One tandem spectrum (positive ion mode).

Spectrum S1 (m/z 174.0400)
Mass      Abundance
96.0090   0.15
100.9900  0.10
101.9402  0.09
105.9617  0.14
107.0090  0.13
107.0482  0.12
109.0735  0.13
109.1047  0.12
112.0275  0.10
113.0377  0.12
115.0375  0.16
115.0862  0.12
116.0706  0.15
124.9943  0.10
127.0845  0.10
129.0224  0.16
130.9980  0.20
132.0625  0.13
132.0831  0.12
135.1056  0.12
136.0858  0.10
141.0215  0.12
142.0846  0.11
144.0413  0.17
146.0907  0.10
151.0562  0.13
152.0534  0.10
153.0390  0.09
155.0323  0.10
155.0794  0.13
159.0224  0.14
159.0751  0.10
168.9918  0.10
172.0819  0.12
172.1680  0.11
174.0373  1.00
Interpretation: Best ion formula, uncertain: C5H5N5NaO+. This ion alone may not settle the call. Some main peaks are unassigned, so the spectrum may be mixed. RT 17 s.

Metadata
Source given for the study: mixed oral bacterial isolates
MS platform: maXis
Material: biofilm extract
Study: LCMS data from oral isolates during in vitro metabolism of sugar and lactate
Keywords: oral bacteria
